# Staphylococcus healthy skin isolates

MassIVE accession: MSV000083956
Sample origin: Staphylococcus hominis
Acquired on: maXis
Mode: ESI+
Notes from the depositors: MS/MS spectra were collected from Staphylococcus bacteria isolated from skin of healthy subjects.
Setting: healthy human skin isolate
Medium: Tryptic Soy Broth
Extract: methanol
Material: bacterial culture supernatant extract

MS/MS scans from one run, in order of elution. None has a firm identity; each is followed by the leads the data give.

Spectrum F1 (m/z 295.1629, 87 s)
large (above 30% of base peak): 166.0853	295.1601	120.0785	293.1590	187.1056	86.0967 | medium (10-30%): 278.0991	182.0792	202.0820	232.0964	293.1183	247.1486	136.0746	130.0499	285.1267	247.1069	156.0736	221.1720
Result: By mass alone: 86.0967 C5H12N+. Often a marker: 86.0967 (leucine or isoleucine immonium); isomers are possible.

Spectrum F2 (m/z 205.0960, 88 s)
large (above 30% of base peak): 188.0697 [C11H10NO2+ (NH3 lost)] | medium (10-30%): 189.0754	205.0956 [C11H13N2O2+ (precursor)] | small (below 10%): 146.0560	144.0788 [C10H10N+ (CH3NO2 lost)]	170.0598 [C11H8NO+ (H2O + NH3 lost)]	132.0845	188.0201	160.0696	187.1392	159.0874	155.0903	156.0812	110.0751	128.1118	132.0673	118.0664	130.0689
Result: Likely Tryptophan, NC(Cc1c[nH]c2ccccc12)C(=O)O (C11H12N2O2, [M+H]+). Likely class: Indoles and derivatives. A better scan would help confirm this.
Possible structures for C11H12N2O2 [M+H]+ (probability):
- Tryptophan, NC(Cc1c[nH]c2ccccc12)C(=O)O: 0.72
- other: 0.28

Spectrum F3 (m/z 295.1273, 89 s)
large (above 30% of base peak): 295.1272 [C14H19N2O5+ (precursor)]	166.0865 [C9H12NO2+ (*NC(Cc1ccccc1)C(=O)O)] | medium (10-30%): 120.0807 [C8H10N+ phenylalanine immonium]	182.0790 [C9H12NO3+]	293.1578	136.0780	187.1058 [C8H15N2O3+]	278.0977	293.1133	86.0978 [C5H12N+]	247.1082 [C13H15N2O3+ (CH4O2 lost)] | small (below 10%): 232.0947 [C13H14NO3+ (CH5NO2 lost)]	248.1149	201.0990	285.1200	197.1322	205.0982 [C11H13N2O2+ (C3H6O3 lost)]	249.1623
Result: Likely Glutamylphenylalanine, NC(CCC(=O)NC(Cc1ccccc1)C(=O)O)C(=O)O (C14H18N2O5, [M+H]+). Likely class: Carboxylic acids and derivatives.
Possible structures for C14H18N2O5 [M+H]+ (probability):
- Glutamylphenylalanine, NC(CCC(=O)NC(Cc1ccccc1)C(=O)O)C(=O)O: 0.78
- other: 0.22

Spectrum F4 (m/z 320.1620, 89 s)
large (above 30% of base peak): 217.1352	245.1298 [C11H21N2O2S+ (C2H5NO2 lost)]	172.1154 [C9H18NS+]	320.1631	159.0751 [C6H11N2O3+] | medium (10-30%): 110.0734	86.0982 [C5H12N+]	189.1236 [C8H17N2O3+]	247.1398	219.1329 [C9H19N2O4+]	104.0559	218.1323 [C9H20N3OS+]	246.1325	171.1120 [C8H15N2O2+]	116.0705 [C5H10NO2+]	132.1049	318.1569	187.0673
Result: Tentative composition C13H26N3O4S+.
Possible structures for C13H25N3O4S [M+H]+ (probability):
- Met-Leu-Gly, CSCCC(N)C(=O)NC(CC(C)C)C(=O)NCC(=O)O: 0.38
- Leu-Met-Gly, CSCCC(NC(=O)C(N)CC(C)C)C(=O)NCC(=O)O: 0.07
- Met-Ile-Gly, CCC(C)C(NC(=O)C(N)CCSC)C(=O)NCC(=O)O: 0.03
- other: 0.52

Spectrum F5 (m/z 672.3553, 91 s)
large (above 30% of base peak): 244.1284	444.2417 | medium (10-30%): 442.2639	230.1109	445.2452	245.1284 [C14H17N2O2+] | small (below 10%): 446.2213	443.2592	231.1146	227.0980	414.2259
Result: Likely formula C29H49N7O11 ([M+H]+, ion C29H50N7O11+).

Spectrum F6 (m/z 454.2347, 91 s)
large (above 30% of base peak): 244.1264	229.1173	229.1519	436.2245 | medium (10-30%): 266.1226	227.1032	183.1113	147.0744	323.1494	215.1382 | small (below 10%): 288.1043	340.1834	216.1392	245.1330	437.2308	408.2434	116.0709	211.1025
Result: Neutral losses: H2O to 436.2245. By mass alone: 147.0744 C5H11N2O3+, 116.0709 C5H10NO2+. Candidate ion formulas, none certain: C25H32N3O5+ (score 0.33, explains 93%); C22H36N3O5S+ (score 0.21, explains 100%).

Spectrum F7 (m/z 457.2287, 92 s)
large (above 30% of base peak): 244.1276 [C10H18N3O4+]	229.1537 [C11H21N2O3+]	229.1174 [C10H17N2O4+] | medium (10-30%): 245.1315	227.0989 [C5H15N4O6+]	436.2253 | small (below 10%): 183.1131 [C9H15N2O2+]	215.1361	147.0752 [C5H11N2O3+]	323.1475	266.1254	228.1039	288.1124	340.1783 [C17H26NO6+]	231.0955	116.0713 [C5H10NO2+]	230.1111 [C9H16N3O4+]	231.1213
Result: Likely formula C10H16N2O4 ([2M+H]+, ion C20H33N4O8+). Another ion of the same compound would help confirm this.

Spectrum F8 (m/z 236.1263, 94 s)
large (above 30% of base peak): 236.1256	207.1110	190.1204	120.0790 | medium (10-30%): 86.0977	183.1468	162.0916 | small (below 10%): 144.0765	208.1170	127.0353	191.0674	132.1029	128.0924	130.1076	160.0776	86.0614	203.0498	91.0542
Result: The ion is C13H18NO3+. A better scan would help confirm this.

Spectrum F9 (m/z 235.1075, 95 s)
large (above 30% of base peak): 235.1096 [C12H15N2O3+ (precursor)] | medium (10-30%): 190.1114	120.0800 [C8H10N+]	162.0911 [C10H12NO+ (C2H3NO2 lost)] | small (below 10%): 219.1085	207.1048	85.0290 [C4H5O2+]	160.0680	131.0564	165.1187	91.0504 [C2H7N2O2+]	188.1348	216.1251	199.0701	119.0756	157.1095	141.1450	166.0595
Result: Likely formula C12H14N2O3 ([M+H]+, ion C12H15N2O3+). A better scan would help confirm this.

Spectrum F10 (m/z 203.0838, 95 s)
large (above 30% of base peak): 155.0828 [C7H11N2O2+ (CH4S lost)] | medium (10-30%): 188.0728	201.1178 | small (below 10%): 86.0942	155.0161	156.0882	159.0725	152.0786	155.0432	102.0496	120.0689	134.0464	138.1185	157.8835	156.0466
Result: Likely formula C8H14N2O2S ([M+H]+, ion C8H15N2O2S+). A better scan would help confirm this.

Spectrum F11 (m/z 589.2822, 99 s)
large (above 30% of base peak): 589.2804 [C24H41N6O11+ (precursor)]	187.1066 [C8H15N2O3+] | medium (10-30%): 286.0988	244.1287 [C10H18N3O4+]	403.1852	385.1714	304.1138 | small (below 10%): 375.1790	188.1150 [C6H14N5O2+]	403.1471 [C15H23N4O9+]	587.3130	402.2035	357.1704	286.1790	203.0673	268.0914	404.1825	287.1062
Result: Tentative composition C24H41N6O11+.

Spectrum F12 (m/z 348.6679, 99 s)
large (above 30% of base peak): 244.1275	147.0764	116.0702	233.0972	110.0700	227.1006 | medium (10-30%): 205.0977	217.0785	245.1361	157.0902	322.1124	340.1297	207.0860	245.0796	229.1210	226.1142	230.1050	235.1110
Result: By mass alone: 116.0702 C5H10NO2+.

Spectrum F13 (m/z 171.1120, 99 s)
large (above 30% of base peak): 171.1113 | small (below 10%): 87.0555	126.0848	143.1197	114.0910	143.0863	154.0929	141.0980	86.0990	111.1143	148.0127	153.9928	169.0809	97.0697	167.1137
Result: Tentative composition C8H15N2O2+.

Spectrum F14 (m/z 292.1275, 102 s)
large (above 30% of base peak): 292.1270 [C14H18N3O4+ (precursor)]	188.0692 [C11H10NO2+]	205.0983 [C11H13N2O2+ (C3H5NO2 lost)] | small (below 10%): 187.0876 [C11H11N2O+]	206.0973	247.1026	274.1151 [C14H16N3O3+ (H2O lost)]	136.0737 [C8H10NO+]	170.0605 [C11H8NO+]	245.0914 [C13H13N2O3+ (CH5NO lost)]	263.0901	244.1613	226.1561	247.1346	147.0831	182.0789 [C9H12NO3+]	199.1807	226.1237
Result: Tentative composition C14H18N3O4+. A better scan would help confirm this.
Possible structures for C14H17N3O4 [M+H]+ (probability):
- NC(CO)C(=O)NC(Cc1c[nH]c2ccccc12)C(=O)O: 0.24
- other: 0.76

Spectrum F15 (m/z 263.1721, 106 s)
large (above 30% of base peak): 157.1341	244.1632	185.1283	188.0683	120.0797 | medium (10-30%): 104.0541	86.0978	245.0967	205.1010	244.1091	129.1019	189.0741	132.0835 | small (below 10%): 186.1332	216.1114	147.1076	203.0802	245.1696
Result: By mass alone: 86.0978 C5H12N+. Often a marker: 86.0978 (leucine or isoleucine immonium); isomers are possible.

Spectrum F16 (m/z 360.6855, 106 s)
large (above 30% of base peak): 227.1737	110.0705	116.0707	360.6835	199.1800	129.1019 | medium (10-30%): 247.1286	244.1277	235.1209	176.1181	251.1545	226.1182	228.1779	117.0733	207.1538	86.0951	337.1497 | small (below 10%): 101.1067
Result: By mass alone: 116.0707 C5H10NO2+, 101.1067 C5H13N2+, 86.0951 C5H12N+.

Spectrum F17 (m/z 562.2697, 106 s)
large (above 30% of base peak): 562.2708 [C23H40N5O11+ (precursor)]	331.1607 | medium (10-30%): 245.0757 [C9H13N2O6+]	244.1256 [C5H18N5O6+]	322.1734 | small (below 10%): 344.1410	358.1562	217.0831	414.2323	560.2541	215.0981 [C4H15N4O6+]	219.1366 [C14H19O2+]	246.0767	247.1470 [C19H19+]	559.2823	560.2940	185.0897	323.1762
Result: Tentative composition C23H40N5O11+. The call may need more than this one scan.

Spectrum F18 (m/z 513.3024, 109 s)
large (above 30% of base peak): 244.1282 [C10H18N3O4+]	513.3041 [C23H41N6O7+ (precursor)] | medium (10-30%): 245.1283 [C14H17N2O2+]	171.1118 [C8H15N2O2+] | small (below 10%): 252.1712 [C13H22N3O2+]	302.1311 [C12H20N3O6+]	270.1777	147.0752 [C5H11N2O3+]	301.1513 [C12H21N4O5+]	129.0994	511.2524	511.2895	246.1345	169.1349 [C9H17N2O+]	259.1035	227.1047	175.1230	276.1280
Result: Likely formula C23H40N6O7 ([M+H]+, ion C23H41N6O7+). A better scan would help confirm this.
Possible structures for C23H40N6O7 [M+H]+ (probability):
- CC(=O)NC(CCCCN)C(=O)NC(C(=O)N1CCCC1C(=O)NC(CCC(N)=O)C(=O)O)C(C)C (in silico): 0.13
- other: 0.87

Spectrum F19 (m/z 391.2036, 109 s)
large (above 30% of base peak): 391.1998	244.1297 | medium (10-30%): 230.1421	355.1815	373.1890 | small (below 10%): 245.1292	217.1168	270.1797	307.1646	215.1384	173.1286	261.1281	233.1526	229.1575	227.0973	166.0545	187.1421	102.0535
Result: Neutral losses: 2 H2O to 355.1815. By mass alone: 102.0535 C4H8NO2+.

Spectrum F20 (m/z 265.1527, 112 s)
large (above 30% of base peak): 120.0808 [C8H10N+]	265.1514 [C14H21N2O3+ (precursor)] | medium (10-30%): 185.1280 [C9H17N2O2+ (C5H4O lost)]	157.1287	244.1638	86.0993 | small (below 10%): 219.1442	121.0849	245.1588	136.0774	103.0585	235.1109	158.1295	147.1098	118.0877 [C5H12NO2+]	182.0808 [C9H12NO3+ (C5H9N lost)]	159.0919	171.1132
Result: [M+H]+ of C14H20N2O3; probably Phenylalanylvaline, CC(C)C(NC(=O)C(N)Cc1ccccc1)C(=O)O or a near isomer. Likely class: Carboxylic acids and derivatives.
Possible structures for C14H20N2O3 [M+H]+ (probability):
- Phenylalanylvaline, CC(C)C(NC(=O)C(N)Cc1ccccc1)C(=O)O: 0.87
- other: 0.13

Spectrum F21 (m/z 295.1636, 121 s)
large (above 30% of base peak): 295.1637 [C15H23N2O4+ (precursor)]	136.0744 [C8H10NO+] | small (below 10%): 137.0772	278.1377 [C15H20NO4+ (NH3 lost)]	244.1673	120.0694	119.0502 [C8H7O+]	86.0955 [C5H12N+]	246.1232	249.1501	236.1149	250.1379	147.0382	251.1193	175.1156	132.1004	162.0634	103.0562
Result: Tentatively H-Tyr-Leu-OH, CC(C)CC(NC(=O)C(N)Cc1ccc(O)cc1)C(=O)O or a related isomer (C15H22N2O4, [M+H]+). Likely class: Carboxylic acids and derivatives.
Possible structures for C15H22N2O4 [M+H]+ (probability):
- H-Tyr-Ile-OH, CCC(C)C(NC(=O)C(N)Cc1ccc(O)cc1)C(=O)O: 0.06
- CCCCC(NC(=O)C(N)Cc1ccc(O)cc1)C(=O)O: 0.05
- H-Tyr-Leu-OH, CC(C)CC(NC(=O)C(N)Cc1ccc(O)cc1)C(=O)O: 0.05
- other: 0.84

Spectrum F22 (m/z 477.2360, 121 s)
large (above 30% of base peak): 477.2376 [C20H37N4O7S+ (precursor)]	229.1537 [C11H21N2O3+]	475.2447	249.0878	474.2468 | medium (10-30%): 230.1115 [C9H16N3O4+]	261.1301	343.1618	183.1484 [C10H19N2O+]	215.1422 [C15H19O+]	203.1035 [C8H15N2O4+]	214.1175 [C9H16N3O3+]	230.1523	214.0543 [C9H12NO3S+]	344.1693	197.1237 [C5H17N4O4+]	244.0925	250.0864
Result: Likely formula C20H36N4O7S ([M+H]+, ion C20H37N4O7S+). A better scan would help confirm this.
Possible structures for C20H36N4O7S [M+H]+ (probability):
- CCC(C)C(NC(=O)C1CCCN1C(=O)C(CCS(C)=O)NC(=O)C(N)C(C)O)C(=O)O (in silico): 0.07
- CC(C)CC(NC(=O)C1CCCN1C(=O)C(CCS(C)=O)NC(=O)C(N)C(C)O)C(=O)O (in silico): 0.03
- other: 0.90

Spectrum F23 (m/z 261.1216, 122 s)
large (above 30% of base peak): 261.1207 [C14H17N2O3+ (precursor)] | medium (10-30%): 116.0703 [C5H10NO2+]	120.0801 [C8H10N+]	157.1330	244.1636 | small (below 10%): 136.0721	185.1245	107.0487 [C7H7O+]	155.0797 [C7H11N2O2+]	244.1389	233.1281 [C13H17N2O2+ (CO lost)]	104.0517	154.0715	137.0777	188.0759	86.0942	101.1128	226.1551
Result: [M+H]+ of C14H16N2O3; probably cyclo(tyrosyl-prolyl), O=C1NC(Cc2ccc(O)cc2)C(=O)N2CCCC12 or a near isomer. Likely class: Carboxylic acids and derivatives.
Possible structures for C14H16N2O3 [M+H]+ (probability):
- cyclo(tyrosyl-prolyl), O=C1NC(Cc2ccc(O)cc2)C(=O)N2CCCC12: 0.78
- O=C1NC2CCCN(C2=O)C1Cc1ccc(O)cc1: 0.04
- other: 0.18

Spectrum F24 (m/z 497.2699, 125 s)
large (above 30% of base peak): 230.1122 [C9H16N3O4+]	497.2730 [C22H37N6O7+ (precursor)] | medium (10-30%): 244.1650 [C11H22N3O3+]	231.1159	155.0824 [C7H11N2O2+] | small (below 10%): 229.1005	213.0859	244.1298 [C10H18N3O4+]	167.0801 [C8H11N2O2+]	127.0899	382.6825	495.2225	383.1813	181.0928	343.1956	488.2942	226.1556	288.1874
Result: Likely formula C22H36N6O7 ([M+H]+, ion C22H37N6O7+).
Possible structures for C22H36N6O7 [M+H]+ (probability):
- CCC(C)C(NC(=O)C1CCCN1C(=O)CN)C(=O)N1CCCC1C(=O)NC(CC(N)=O)C(=O)O: 0.16
- CCC(C)C(NC(=O)CNC(=O)C1CCCN1)C(=O)N1CCCC1C(=O)NC(CC(N)=O)C(=O)O (in silico): 0.05
- CC(NC(=O)C1CCCN1C(=O)C(N)C(C)C)C(=O)N1CCCC1C(=O)NC(CC(N)=O)C(=O)O (in silico): 0.03
- other: 0.76

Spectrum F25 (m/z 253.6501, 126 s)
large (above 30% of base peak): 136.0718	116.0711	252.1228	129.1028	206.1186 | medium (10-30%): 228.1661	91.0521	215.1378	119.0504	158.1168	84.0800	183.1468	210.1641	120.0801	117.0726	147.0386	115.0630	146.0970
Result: Not annotated.
